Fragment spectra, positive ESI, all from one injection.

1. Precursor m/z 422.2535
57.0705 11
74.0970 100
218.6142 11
Ion formula probably C23H36NO6+. This scan alone may not settle the call. (p = 0.88). Elutes at 6.1 min.
Peak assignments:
m/z 57.0705 C4H9+
m/z 74.0970 C4H12N+

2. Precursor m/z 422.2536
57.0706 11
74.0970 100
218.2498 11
Ion formula probably C23H36NO6+. (p = 0.66). Elutes at 6.5 min.
Peak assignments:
m/z 57.0706 C4H9+
m/z 74.0970 C4H12N+

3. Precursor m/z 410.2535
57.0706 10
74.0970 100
Ion formula probably C22H36NO6+. (p = 0.68). Elutes at 6.8 min.
Possible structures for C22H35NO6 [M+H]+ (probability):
CCCCNC(=O)C1OC2OC3(CCCCC3)OC2C2OC3(CCCCC3)OC12 (0.25)
none of these (0.75)
Peak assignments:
m/z 57.0706 C4H9+
m/z 74.0970 C4H12N+

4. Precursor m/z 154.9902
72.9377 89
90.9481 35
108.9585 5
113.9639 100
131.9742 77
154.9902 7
Likely inorganic or metal-containing ion. (p = 0.80). Elutes at 6.8 min.

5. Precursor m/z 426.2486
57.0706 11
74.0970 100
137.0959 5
Ion formula probably C22H36NO7+. This scan alone may not settle the call. (p = 0.87). Elutes at 6.5 min.
Peak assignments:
m/z 57.0706 C4H9+
m/z 74.0970 C4H12N+
m/z 137.0959 C9H13O+

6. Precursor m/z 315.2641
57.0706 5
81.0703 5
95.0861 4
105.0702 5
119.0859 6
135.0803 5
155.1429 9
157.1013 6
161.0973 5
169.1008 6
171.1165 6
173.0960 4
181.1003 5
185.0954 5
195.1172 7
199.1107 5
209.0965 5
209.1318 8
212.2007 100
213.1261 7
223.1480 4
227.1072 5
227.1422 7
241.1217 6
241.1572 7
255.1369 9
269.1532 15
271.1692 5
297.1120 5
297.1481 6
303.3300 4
C17H35N2O3+; most likely C17H34N2O3 as [M+H]+. No structure assigned. (p = 0.84). Elutes at 6.3 min.
Possible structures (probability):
2-[3-(decanoylamino)propyl-dimethylazaniumyl]acetate, CCCCCCCCCC(=O)NCCC[N+](C)(C)CC(=O)[O-] as [M+H]+ (0.19)
carboxymethyl-[3-(decanoylamino)propyl]-dimethylazanium, CCCCCCCCCC(=O)NCCC[N+](C)(C)CC(=O)O as [M]+ (0.05)
none of these (0.76)
Peak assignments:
m/z 57.0706 C4H9+
m/z 81.0703 C6H9+
m/z 95.0861 C7H11+
m/z 105.0702 C8H9+
m/z 119.0859 C9H11+ (loss of C8H24N2O3)
m/z 135.0803 C9H11O+ (loss of C8H24N2O2)
m/z 155.1429 C10H19O+ (loss of C7H16N2O2)
m/z 157.1013 C12H13+ (loss of C5H22N2O3)
m/z 161.0973 C11H13O+ (loss of C6H22N2O2)
m/z 169.1008 C13H13+ (loss of C4H22N2O3)
m/z 171.1165 C13H15+ (loss of C4H20N2O3)
m/z 173.0960 C12H13O+ (loss of C5H22N2O2)
m/z 212.2007 C13H26NO+ (loss of C4H9NO2)

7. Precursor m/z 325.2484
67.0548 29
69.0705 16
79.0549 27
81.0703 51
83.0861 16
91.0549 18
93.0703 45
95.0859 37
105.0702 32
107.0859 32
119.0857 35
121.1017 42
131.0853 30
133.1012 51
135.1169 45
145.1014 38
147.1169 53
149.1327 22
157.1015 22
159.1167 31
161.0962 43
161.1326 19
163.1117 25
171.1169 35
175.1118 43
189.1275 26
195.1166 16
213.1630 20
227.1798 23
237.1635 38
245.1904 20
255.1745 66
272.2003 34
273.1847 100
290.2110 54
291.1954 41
Composition C18H33N2O3+; not identified further. This scan alone may not settle the call. (p = 0.92). Elutes at 6.4 min.
Peak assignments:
m/z 67.0548 C5H7+
m/z 69.0705 C5H9+
m/z 79.0549 C6H7+
m/z 81.0703 C6H9+
m/z 83.0861 C6H11+
m/z 91.0549 C7H7+
m/z 93.0703 C7H9+
m/z 95.0859 C7H11+
m/z 105.0702 C8H9+
m/z 107.0859 C8H11+
m/z 119.0857 C9H11+
m/z 121.1017 C9H13+
m/z 131.0853 C10H11+ (loss of C8H22N2O3)
m/z 133.1012 C10H13+ (loss of C8H20N2O3)
m/z 135.1169 C10H15+ (loss of C8H18N2O3)
m/z 145.1014 C11H13+ (loss of C7H20N2O3)
m/z 147.1169 C11H15+ (loss of C7H18N2O3)
m/z 149.1327 C11H17+ (loss of C7H16N2O3)
m/z 157.1015 C12H13+ (loss of C6H20N2O3)
m/z 159.1167 C12H15+ (loss of C6H18N2O3)
m/z 161.0962 C11H13O+ (loss of C7H20N2O2)
m/z 161.1326 C12H17+ (loss of C6H16N2O3)
m/z 163.1117 C11H15O+ (loss of C7H18N2O2)
m/z 171.1169 C13H15+ (loss of C5H18N2O3)
m/z 175.1118 C12H15O+ (loss of C6H18N2O2)
m/z 227.1798 C17H23+ (loss of CH10N2O3)
m/z 245.1904 C17H25O+ (loss of CH8N2O2)

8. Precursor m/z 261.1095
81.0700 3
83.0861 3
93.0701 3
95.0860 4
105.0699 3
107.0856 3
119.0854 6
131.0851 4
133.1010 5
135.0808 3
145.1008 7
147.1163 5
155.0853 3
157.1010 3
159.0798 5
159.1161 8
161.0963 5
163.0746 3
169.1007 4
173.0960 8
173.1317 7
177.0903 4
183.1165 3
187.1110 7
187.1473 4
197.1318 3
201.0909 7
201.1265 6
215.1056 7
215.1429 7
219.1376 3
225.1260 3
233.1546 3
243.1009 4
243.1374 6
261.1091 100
C13H18NaO4+; most likely C13H18O4 as [M+Na]+. No structure assigned. (p = 0.87). Elutes at 6.5 min.
Peak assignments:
m/z 81.0700 C6H9+ (loss of C7H9NaO4)
m/z 83.0861 C6H11+ (loss of C7H7NaO4)
m/z 93.0701 C7H9+ (loss of C6H9NaO4)
m/z 95.0860 C7H11+ (loss of C6H7NaO4)
m/z 105.0699 C8H9+ (loss of C5H9NaO4)
m/z 107.0856 C8H11+ (loss of C5H7NaO4)
m/z 119.0854 C9H11+ (loss of C4H7NaO4)
m/z 131.0851 C10H11+ (loss of C3H7NaO4)
m/z 133.1010 C10H13+ (loss of C3H5NaO4)
m/z 135.0808 C9H11O+ (loss of C4H7NaO3)
m/z 145.1008 C11H13+ (loss of C2H5NaO4)
m/z 147.1163 C11H15+ (loss of C2H3NaO4)
m/z 155.0853 C12H11+ (loss of CH7NaO4)
m/z 157.1010 C12H13+ (loss of CH5NaO4)
m/z 159.0798 C11H11O+ (loss of C2H7NaO3)
m/z 161.0963 C11H13O+ (loss of C2H5NaO3)
m/z 169.1007 C13H13+ (loss of H5NaO4)
m/z 173.0960 C12H13O+ (loss of CH5NaO3)
m/z 201.0909 C13H13O2+ (loss of H5NaO2)
m/z 215.1056 C12H16NaO2+ (loss of CH2O2)
m/z 261.1091 precursor

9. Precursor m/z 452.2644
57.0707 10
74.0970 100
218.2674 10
Low-mass fragments fit 74.0970 C4H12N+. Formula candidates: C24H38NO7+ 0.37. Elutes at 6.3 min.

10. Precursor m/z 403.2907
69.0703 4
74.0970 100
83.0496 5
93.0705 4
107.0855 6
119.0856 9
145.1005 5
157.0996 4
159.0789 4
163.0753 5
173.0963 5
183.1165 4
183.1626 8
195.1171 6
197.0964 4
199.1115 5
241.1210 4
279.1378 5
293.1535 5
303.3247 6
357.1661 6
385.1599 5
Low-mass fragments fit 119.0856 C9H11+, 107.0855 C8H11+, 74.0970 C4H12N+. Elutes at 6.6 min.

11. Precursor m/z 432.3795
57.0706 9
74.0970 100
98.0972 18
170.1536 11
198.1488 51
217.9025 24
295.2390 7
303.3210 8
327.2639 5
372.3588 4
Low-mass fragments fit 74.0970 C4H12N+. Formula candidates: C23H50N3O4+ 0.40. Elutes at 6.7 min.

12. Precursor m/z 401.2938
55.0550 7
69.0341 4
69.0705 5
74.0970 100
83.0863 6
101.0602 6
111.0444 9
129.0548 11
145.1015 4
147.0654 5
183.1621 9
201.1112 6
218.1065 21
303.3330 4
Low-mass fragments fit 147.0654 C6H11O4+, 129.0548 C6H9O3+, 111.0444 C6H7O2+, 101.0602 C5H9O2+, 74.0970 C4H12N+. Elutes at 6.8 min.

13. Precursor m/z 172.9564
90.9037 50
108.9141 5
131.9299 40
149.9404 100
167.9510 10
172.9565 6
Likely inorganic or metal-containing ion. (p = 0.80). Elutes at 6.2 min.

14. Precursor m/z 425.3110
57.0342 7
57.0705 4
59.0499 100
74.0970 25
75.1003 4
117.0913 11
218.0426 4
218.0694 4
Tentatively CC(O)COCC(C)OCC(C)OCC(C)OCC(C)OCC(C)OCC(C)O or a related isomer (C21H44O8, [M+H]+). Class: Organooxygen compounds. (p = 0.52). Elutes at 6.3 min.
Possible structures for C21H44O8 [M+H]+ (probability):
PPG (7), CC(O)COC(C)COC(C)COC(C)COC(C)COC(C)COC(C)CO (0.30)
CC(O)COCC(C)OCC(C)OCC(C)OCC(C)OCC(C)OCC(C)O (0.04)
none of these (0.66)
Peak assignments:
m/z 57.0342 C3H5O+
m/z 57.0705 C4H9+
m/z 59.0499 C3H7O+
m/z 117.0913 C6H13O2+

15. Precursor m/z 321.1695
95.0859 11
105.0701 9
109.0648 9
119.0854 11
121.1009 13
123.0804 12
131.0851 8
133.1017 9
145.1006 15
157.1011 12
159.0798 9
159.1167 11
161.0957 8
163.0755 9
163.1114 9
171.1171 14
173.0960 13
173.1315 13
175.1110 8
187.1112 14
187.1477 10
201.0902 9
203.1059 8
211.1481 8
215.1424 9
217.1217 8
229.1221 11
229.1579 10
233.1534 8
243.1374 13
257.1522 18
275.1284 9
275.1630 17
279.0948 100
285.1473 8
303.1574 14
Composition C18H25O5+; not identified further. This scan alone may not settle the call. Elutes at 6.6 min.

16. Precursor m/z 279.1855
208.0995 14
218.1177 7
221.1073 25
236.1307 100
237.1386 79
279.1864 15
C19H23N2+; most likely C19H22N2 as [M+H]+. No structure assigned. (p = 0.88). Elutes at 6.4 min.
Possible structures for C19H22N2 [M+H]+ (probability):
CCN(c1ccc(-c2cc3ccccc3[nH]2)cc1)C(C)C (in silico) (0.10)
none of these (0.90)
Peak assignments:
m/z 208.0995 C14H12N2+•
m/z 221.1073 C15H13N2+ (loss of C4H10)
m/z 236.1307 C16H16N2+•
m/z 237.1386 C16H17N2+ (loss of C3H6)
m/z 279.1864 precursor

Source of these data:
Source given for the study: environmental samples
MS platform: Q Exactive
Setting: shipboard incubation experiment
Material: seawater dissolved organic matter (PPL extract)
Method: LC-MS/MS positive mode, Q Exactive
Title: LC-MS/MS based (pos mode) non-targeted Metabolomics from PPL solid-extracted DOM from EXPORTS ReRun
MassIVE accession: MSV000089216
